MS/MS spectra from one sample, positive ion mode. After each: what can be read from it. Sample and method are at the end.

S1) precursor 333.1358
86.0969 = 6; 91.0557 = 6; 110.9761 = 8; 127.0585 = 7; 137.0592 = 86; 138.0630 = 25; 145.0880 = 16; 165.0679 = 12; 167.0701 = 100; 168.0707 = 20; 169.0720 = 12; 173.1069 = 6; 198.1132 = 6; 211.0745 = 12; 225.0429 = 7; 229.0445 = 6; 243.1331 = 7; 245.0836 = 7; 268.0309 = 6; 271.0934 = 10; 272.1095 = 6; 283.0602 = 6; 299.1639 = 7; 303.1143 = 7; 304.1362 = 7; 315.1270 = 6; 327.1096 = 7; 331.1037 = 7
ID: Possibly a dimer of the ion at 167.0701. Fragments with one fitting formula: 173.1069 C11H13N2+, 86.0969 C5H12N+. Observed at 105 s.

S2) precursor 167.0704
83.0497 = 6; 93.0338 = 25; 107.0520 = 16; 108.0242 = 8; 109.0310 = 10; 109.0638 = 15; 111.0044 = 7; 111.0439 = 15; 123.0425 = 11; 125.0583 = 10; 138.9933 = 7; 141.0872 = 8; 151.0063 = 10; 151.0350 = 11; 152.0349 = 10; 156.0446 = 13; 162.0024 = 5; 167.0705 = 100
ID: Ion C9H11O3+, likely [M+H]+ of C9H10O3; structure open. Observed at 104 s.

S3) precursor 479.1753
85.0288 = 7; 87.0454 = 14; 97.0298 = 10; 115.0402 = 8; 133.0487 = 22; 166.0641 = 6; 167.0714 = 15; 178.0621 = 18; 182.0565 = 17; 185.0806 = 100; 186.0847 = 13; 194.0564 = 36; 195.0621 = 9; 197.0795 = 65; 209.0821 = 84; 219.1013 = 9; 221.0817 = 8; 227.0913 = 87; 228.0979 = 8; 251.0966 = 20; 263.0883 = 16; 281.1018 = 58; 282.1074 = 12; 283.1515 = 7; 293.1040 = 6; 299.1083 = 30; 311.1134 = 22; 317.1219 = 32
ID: Likely Kelampayoside A, COc1cc(OC2OC(COC3OCC(O)(CO)C3O)C(O)C(O)C2O)cc(OC)c1OC or a close isomer (C20H30O13, [M+H]+). Class: Organooxygen compounds. Confidence 0.89. Observed at 111 s.
Assigned peaks: 85.0288 C4H5O2+; 133.0487 C5H9O4+; 178.0621 C10H10O3+•; 182.0565 C9H10O4+•; 185.0806 C9H13O4+; 194.0564 C10H10O4+•; 219.1013 C13H15O3+; 227.0913 C11H15O5+; 281.1018 C14H17O6+; 311.1134 C15H19O7+; 317.1219 C14H21O8+
Possible structures for C20H30O13 [M+H]+ (probability): Kelampayoside A, COc1cc(OC2OC(COC3OCC(O)(CO)C3O)C(O)C(O)C2O)cc(OC)c1OC 0.24; COc1cc(OC2OC(COC3OCC(O)C(O)C3O)C(O)C(O)C2O)cc(OC)c1OC 0.03; other 0.73

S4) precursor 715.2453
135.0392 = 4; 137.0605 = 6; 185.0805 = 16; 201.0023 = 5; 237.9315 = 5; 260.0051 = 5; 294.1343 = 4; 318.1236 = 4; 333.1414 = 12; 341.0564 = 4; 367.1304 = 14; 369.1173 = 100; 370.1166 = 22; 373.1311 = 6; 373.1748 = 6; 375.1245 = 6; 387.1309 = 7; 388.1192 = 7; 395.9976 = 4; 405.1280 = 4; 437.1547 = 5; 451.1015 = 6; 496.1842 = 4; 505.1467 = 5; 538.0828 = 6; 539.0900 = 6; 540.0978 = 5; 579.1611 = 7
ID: Ion formula probably C32H43O18+. This scan alone may not settle the call. Confidence 0.69. Observed at 107 s.
Assigned peaks: 185.0805 C9H13O4+; 201.0023 C7H5O7+; 341.0564 C7H17O15+; 369.1173 C17H21O9+

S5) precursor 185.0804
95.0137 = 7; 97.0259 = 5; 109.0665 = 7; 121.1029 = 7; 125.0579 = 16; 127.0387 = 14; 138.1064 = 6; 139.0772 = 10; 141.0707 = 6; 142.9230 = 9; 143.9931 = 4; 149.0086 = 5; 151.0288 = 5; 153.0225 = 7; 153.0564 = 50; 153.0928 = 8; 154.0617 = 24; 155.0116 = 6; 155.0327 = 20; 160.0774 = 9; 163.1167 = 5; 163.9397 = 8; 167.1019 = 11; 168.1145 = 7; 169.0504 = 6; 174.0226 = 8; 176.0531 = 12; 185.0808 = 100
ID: Composition C9H13O4+; not identified further. Observed at 94 s.

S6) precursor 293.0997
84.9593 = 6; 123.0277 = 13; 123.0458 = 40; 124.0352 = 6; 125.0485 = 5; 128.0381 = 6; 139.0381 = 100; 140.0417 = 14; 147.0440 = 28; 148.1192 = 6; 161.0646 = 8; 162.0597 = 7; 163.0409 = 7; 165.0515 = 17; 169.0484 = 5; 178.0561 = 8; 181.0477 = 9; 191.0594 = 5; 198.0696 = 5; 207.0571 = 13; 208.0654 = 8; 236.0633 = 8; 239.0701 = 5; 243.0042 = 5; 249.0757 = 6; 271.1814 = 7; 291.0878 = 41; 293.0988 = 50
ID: Ion formula probably C13H18NaO6+. Confidence 0.58. Observed at 98 s.
Assigned peaks: 123.0277 C3H7O5+; 139.0381 C7H7O3+; 147.0440 C9H7O2+; 165.0515 C7H10NaO3+; 169.0484 C8H9O4+; 181.0477 C7H10NaO4+; 293.0988 C13H18NaO6+ precursor

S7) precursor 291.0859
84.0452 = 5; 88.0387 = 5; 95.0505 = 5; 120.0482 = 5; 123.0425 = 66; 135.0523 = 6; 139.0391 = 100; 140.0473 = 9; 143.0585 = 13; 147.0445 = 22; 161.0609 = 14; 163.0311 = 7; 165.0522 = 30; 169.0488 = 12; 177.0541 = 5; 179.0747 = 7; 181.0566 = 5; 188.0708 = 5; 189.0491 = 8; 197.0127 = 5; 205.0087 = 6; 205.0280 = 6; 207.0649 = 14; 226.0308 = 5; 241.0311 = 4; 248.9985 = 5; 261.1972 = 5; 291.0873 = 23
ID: Tentatively epicatechin, Oc1cc(O)c2c(c1)OC(c1ccc(O)c(O)c1)C(O)C2 (C15H14O6, [M+H]+). This scan alone may not settle the call. Confidence 0.54. Observed at 89 s.
Assigned peaks: 139.0391 C7H7O3+; 147.0445 C9H7O2+; 169.0488 C8H9O4+; 177.0541 C10H9O3+; 207.0649 C11H11O4+; 291.0873 C15H15O6+ precursor
Possible structures for C15H14O6 [M+H]+ (probability): epicatechin, Oc1cc(O)c2c(c1)OC(c1ccc(O)c(O)c1)C(O)C2 0.54; 2-(2,3-dihydroxyphenyl)-3,4-dihydro-2H-chromene-3,5,7-triol, Oc1cc(O)c2c(c1)OC(c1cccc(O)c1O)C(O)C2 0.05; other 0.41

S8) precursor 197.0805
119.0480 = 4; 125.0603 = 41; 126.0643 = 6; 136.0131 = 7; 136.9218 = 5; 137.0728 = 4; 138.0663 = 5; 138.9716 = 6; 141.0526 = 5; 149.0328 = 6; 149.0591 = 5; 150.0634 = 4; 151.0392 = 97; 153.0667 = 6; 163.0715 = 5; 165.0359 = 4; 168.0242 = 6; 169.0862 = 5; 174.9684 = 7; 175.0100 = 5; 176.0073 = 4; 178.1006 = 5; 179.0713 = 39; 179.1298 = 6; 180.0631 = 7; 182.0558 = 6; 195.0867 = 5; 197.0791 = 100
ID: Ion C10H13O4+, likely [M+H]+ of C10H12O4; structure open. Class: Organooxygen compounds. This scan alone may not settle the call. Confidence 0.93. Observed at 107 s.
Assigned peaks: 119.0480 C8H7O+; 125.0603 C7H9O2+; 149.0591 C9H9O2+; 151.0392 C8H7O3+; 169.0862 C9H13O3+; 197.0791 C10H13O4+ precursor
Possible structures for C10H12O4 [M+H]+ (probability): beta-Hydroxypropiovanillone, COc1cc(C(=O)CCO)ccc1O 0.11; other 0.89

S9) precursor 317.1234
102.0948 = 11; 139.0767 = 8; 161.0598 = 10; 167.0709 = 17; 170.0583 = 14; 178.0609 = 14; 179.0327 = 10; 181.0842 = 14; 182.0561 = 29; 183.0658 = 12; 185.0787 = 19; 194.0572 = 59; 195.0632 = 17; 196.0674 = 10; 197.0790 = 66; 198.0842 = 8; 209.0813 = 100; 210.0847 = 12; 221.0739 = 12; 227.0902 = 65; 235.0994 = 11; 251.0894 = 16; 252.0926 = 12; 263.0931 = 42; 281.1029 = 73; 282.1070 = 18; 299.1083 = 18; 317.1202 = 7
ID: Composition C14H21O8+; not identified further. This scan alone may not settle the call. Observed at 111 s.

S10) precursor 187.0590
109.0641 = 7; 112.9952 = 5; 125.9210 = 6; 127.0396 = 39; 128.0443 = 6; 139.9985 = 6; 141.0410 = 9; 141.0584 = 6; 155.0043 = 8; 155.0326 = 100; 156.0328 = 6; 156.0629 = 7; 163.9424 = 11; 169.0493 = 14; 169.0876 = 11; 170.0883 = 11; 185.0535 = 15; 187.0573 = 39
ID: Ion C8H11O5+, likely [M+H]+ of C8H10O5; structure open. This scan alone may not settle the call. Confidence 0.88. Observed at 86 s.
Assigned peaks: 109.0641 C7H9O+; 127.0396 C6H7O3+; 155.0326 C7H7O4+; 169.0493 C8H9O4+
Possible structures for C8H10O5 [M+H]+ (probability): methyl 2-(3-methoxy-5-oxo-2H-furan-2-yl)acetate, COC(=O)CC1OC(=O)C=C1OC 0.12; methyl 4-methoxy-2-methyl-5-oxo-2H-furan-3-carboxylate, COC(=O)C1=C(OC)C(=O)OC1C 0.03; other 0.85

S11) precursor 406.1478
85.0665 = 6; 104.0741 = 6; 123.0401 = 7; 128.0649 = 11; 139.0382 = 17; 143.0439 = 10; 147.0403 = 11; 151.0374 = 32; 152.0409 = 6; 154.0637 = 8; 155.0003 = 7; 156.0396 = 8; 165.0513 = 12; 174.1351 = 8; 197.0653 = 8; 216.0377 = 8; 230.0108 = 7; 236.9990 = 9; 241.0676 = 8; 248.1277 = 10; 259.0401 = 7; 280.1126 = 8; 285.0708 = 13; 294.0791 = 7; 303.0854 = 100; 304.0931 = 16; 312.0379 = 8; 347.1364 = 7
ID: Ion C20H24NO8+, likely [M+H]+ of C20H23NO8; structure open. This scan alone may not settle the call. Confidence 0.74. Observed at 99 s.
Assigned peaks: 139.0382 C7H7O3+; 197.0653 C6H13O7+; 248.1277 C14H18NO3+; 303.0854 C16H15O6+; 304.0931 C16H16O6+•
Possible structures for C20H23NO8 [M+H]+ (probability): O=C(O)CCCNCc1c(O)cc(O)c2c1OC(c1ccc(O)c(O)c1)C(O)C2 (in silico) 0.14; other 0.86

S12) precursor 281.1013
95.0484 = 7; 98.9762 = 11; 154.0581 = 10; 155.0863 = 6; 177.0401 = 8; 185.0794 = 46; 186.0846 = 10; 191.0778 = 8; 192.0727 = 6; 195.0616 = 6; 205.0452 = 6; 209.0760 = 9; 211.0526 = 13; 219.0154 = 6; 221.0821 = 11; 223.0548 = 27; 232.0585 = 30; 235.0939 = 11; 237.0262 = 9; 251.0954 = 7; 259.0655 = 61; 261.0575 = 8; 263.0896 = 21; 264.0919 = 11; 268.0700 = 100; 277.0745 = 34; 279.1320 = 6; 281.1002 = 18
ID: Composition C14H17O6+; not identified further. This scan alone may not settle the call. Much of the strong signal is not assigned to this ion. Observed at 115 s.

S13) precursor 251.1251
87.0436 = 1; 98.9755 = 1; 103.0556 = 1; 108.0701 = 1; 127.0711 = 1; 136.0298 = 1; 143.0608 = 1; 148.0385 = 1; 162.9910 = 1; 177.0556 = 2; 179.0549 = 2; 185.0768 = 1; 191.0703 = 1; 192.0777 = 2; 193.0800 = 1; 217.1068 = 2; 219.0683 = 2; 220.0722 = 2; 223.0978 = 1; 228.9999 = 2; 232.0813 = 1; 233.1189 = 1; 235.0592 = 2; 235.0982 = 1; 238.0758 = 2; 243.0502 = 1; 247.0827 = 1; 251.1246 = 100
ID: Composition C12H20NaO4+; not identified further. Another ion of the same compound would help confirm this. Observed at 119 s.

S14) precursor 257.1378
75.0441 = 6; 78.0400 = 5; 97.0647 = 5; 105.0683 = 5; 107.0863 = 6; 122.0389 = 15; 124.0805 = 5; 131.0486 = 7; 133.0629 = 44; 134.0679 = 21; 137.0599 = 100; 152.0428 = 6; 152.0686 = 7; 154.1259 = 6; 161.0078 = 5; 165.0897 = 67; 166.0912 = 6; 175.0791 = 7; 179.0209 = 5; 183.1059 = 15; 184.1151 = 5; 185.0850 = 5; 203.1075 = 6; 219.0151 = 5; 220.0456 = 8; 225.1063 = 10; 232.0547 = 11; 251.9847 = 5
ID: Ion formula probably C13H21O5+. Confidence 0.55. Observed at 119 s.
Assigned peaks: 75.0441 C3H7O2+; 97.0647 C6H9O+; 107.0863 C8H11+; 131.0486 C9H7O+; 137.0599 C8H9O2+; 165.0897 C10H13O2+

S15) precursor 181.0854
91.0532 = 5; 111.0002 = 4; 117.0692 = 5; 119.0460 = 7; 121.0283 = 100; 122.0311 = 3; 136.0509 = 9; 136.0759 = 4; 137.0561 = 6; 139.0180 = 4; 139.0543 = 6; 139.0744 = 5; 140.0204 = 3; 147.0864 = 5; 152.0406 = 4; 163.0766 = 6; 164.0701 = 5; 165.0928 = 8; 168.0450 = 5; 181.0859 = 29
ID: Ion C10H13O3+, likely [M+H]+ of C10H12O3; structure open. Confidence 0.89. Observed at 117 s.
Assigned peaks: 91.0532 C7H7+; 117.0692 C9H9+; 121.0283 C7H5O2+; 139.0744 C8H11O2+; 181.0859 C10H13O3+ precursor
